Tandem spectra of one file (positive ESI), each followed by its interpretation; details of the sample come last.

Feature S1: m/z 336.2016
Vs (50-100%): 83.0497 [C5H7O+],101.0601 [C5H9O2+],192.1231 [C8H18NO4+]
S (15-50%): 145.0856 [C7H13O3+],174.1128 [C8H16NO3+]
M (4-15%): 59.0498 [C3H7O+],61.0112,71.0314,74.0968 [C4H12N+],88.0762 [C4H10NO+],127.0751 [C7H11O2+],224.2596,258.8830,276.8943,336.2010 [precursor]
Which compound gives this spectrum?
Tentative composition C15H30NO7+. Confidence 0.80. Eluted at 0.7 min.

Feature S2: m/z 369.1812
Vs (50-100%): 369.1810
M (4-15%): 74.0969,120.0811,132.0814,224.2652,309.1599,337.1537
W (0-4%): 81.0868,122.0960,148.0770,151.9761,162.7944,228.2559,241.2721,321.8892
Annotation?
Likely formula C21H24N2O4 ([M+H]+, ion C21H25N2O4+). Eluted at 1.9 min.

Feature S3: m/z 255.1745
Vs (50-100%): 227.1066,255.1741 [precursor]
S (15-50%): 69.0342 [C4H5O+],157.1013 [C12H13+ (loss of C6H10O)],171.1166 [C13H15+ (loss of C5H8O)],185.0960 [C13H13O+ (loss of C5H10)],185.1327 [C14H17+ (loss of C4H6O)],195.1167 [C15H15+ (loss of C3H8O)],197.1328 [C15H17+ (loss of C3H6O)],199.1112 [C14H15O+ (loss of C4H8)],209.0960,212.1190 [C15H16O+•],213.1266,237.1637 [C18H21+ (loss of H2O)]
M (4-15%): 57.0706 [C4H9+],69.0707 [C5H9+],133.1013 [C10H13+],143.0851 [C11H11+],171.0809 [C12H11O+ (loss of C6H12)],173.1325 [C13H17+ (loss of C5H6O)],183.1166 [C14H15+ (loss of C4H8O)],197.0966 [C14H13O+ (loss of C4H10)],207.1178 [C16H15+ (loss of C2H8O)],211.1483 [C16H19+ (loss of C2H4O)],213.1649 [C16H21+ (loss of C2H2O)],222.1405 [C17H18+•],227.1800 [C17H23+ (loss of CO)],240.1514 [C17H20O+•]
Identity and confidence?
Tentative composition C18H23O+. Confidence 0.78. Eluted at 2.0 min.
Possible structures (probability): CC12C=C(O)C=C1C1=CC=C3CCCCC3C1CC2 as [M+H]+ (0.17); CC12CCC3C4CCCCC4=CC(=O)C3C1CCC2=O as [M+H-H2O]+ (0.05); none of these (0.78)

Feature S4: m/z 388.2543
Vs (50-100%): 89.0603 [C4H9O2+ (*CCOCCO)]
S (15-50%): 133.0862 [C6H13O3+ (*CCOCCOCCO)],217.2230,217.2497
M (4-15%): 57.0553,71.1022,74.0970,177.1118 [C8H17O4+ (*CCOCCOCCOCCO)],213.0726,225.1481 [C13H21O3+],303.3125
Best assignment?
Likely Octaethylene glycol, OCCOCCOCCOCCOCCOCCOCCOCCO (C16H34O9, [M+NH4]+). Confidence 0.87. Eluted at 3.0 min.
Possible structures for C16H34O9 [M+NH4]+ (probability): Octaethylene glycol, OCCOCCOCCOCCOCCOCCOCCOCCO (0.87); none of these (0.13)

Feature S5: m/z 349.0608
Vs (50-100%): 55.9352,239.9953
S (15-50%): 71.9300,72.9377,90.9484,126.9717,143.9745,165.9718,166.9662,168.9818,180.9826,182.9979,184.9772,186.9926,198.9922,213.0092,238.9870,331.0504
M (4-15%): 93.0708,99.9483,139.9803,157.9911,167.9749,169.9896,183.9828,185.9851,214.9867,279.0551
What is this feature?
Likely inorganic or metal-containing ion. Confidence 0.80. Eluted at 3.3 min.

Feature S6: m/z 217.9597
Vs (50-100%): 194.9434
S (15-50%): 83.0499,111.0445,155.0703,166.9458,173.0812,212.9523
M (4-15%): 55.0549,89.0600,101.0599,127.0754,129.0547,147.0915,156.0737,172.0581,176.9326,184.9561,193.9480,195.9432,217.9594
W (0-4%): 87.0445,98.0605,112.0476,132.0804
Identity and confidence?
Likely inorganic or metal-containing ion. This scan alone may not settle the call. Confidence 0.78. Eluted at 3.5 min.

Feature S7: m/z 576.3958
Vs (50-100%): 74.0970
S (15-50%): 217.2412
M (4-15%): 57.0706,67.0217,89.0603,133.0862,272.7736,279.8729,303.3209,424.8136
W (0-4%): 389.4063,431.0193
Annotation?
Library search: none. No confident formula. Fragments with one fitting formula: 133.0862 C6H13O3+, 89.0603 C4H9O2+, 74.0970 C4H12N+. Eluted at 3.6 min.

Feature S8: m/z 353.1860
Vs (50-100%): 353.1859 [precursor]
S (15-50%): 144.0811 [C10H10N+],168.0808 [C12H10N+],228.1031 [C14H14NO2+],246.1120 [C14H16NO3+]
M (4-15%): 74.0970 [C4H12N+],74.9800,135.1214,153.8080,186.0921 [C12H12NO+],198.1159 [C13H14N2+•],214.0844,303.3328,335.1752 [C21H23N2O2+ (loss of H2O)]
Which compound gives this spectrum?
Likely formula C21H24N2O3 ([M+H]+, ion C21H25N2O3+). Confidence 0.88. Eluted at 4.0 min.
Possible structures for C21H24N2O3 [M+H]+ (probability): CCC12CC(C(=O)OC)C3=Nc4ccccc4C34CCN(CC3OC31)C42 (0.09); COC(=O)C12COC(C)C3=CCCN(CCc4c1[nH]c1ccccc41)C32 (0.08); CCC12CN3CCc4c([nH]c5ccccc45)C(C(=O)OC)(C1)C3C1OC12 (0.04); none of these (0.79)

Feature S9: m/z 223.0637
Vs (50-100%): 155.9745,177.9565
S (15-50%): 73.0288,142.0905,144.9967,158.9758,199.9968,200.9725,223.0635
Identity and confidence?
Likely inorganic or metal-containing ion. Confidence 0.80. Eluted at 4.0 min.

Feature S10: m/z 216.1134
Vs (50-100%): 171.0553 [C10H7N2O+ (loss of C2H7N)]
M (4-15%): 74.0967,98.0606 [C5H8NO+],164.9666,172.0592,173.0075,193.9481,210.9726
W (0-4%): 72.9380,155.0713,166.9464,184.0166,192.9624
Annotation?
Tentative composition C12H14N3O+. Confidence 0.58. Eluted at 5.6 min.

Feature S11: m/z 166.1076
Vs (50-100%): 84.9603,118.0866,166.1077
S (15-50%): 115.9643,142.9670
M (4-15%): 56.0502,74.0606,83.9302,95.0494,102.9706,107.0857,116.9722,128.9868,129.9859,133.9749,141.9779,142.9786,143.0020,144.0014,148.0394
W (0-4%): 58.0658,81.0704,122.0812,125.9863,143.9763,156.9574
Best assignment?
Tentative composition C6H16NO4+. Some main peaks are unassigned, so the spectrum may be mixed. Eluted at 7.5 min.

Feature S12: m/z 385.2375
Vs (50-100%): 385.2373 [precursor]
S (15-50%): 219.8810
M (4-15%): 60.0449,74.0969,93.0697 [C7H9+],105.0698 [C8H9+],107.0855 [C8H11+],113.0756,119.0856 [C9H11+],121.1012 [C9H13+],143.0844,145.1013 [C11H13+],195.1163 [C15H15+],197.2134
What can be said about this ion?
Tentative composition C24H33O4+. Confidence 0.89. Eluted at 7.6 min.
Possible structures for C24H32O4 [M+H]+ (probability): Resibufogenin, CC12CCC(O)CC1CCC1C2CCC2(C)C(c3ccc(=O)oc3)CC3OC312 (0.13); none of these (0.87)

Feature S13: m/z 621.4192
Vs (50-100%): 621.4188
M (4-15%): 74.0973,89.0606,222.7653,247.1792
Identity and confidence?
Ion formula C30H62NaO11+; adduct and structure open. This ion alone may not settle the call. Eluted at 8.4 min.

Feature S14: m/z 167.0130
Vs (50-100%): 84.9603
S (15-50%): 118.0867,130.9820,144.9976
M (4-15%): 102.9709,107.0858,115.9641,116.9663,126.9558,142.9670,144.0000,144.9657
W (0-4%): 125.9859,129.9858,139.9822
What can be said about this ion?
Likely inorganic or metal-containing ion. Confidence 0.80. Eluted at 8.6 min.

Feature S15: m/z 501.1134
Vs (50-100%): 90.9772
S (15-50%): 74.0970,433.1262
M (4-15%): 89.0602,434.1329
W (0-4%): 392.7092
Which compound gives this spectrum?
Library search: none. No confident formula. Fragments with one fitting formula: 89.0602 C4H9O2+, 74.0970 C4H12N+. Eluted at 9.2 min.

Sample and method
Acquired on: Q Exactive HF
Preparation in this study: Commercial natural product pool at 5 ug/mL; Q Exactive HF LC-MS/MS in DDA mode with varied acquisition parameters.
Sample: dose: 5 ug/mL; method: DDA, isolation window setting 2; material: commercial natural products pool
Project: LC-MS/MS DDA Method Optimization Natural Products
Keywords: Natural compounds, Parameters, DDA
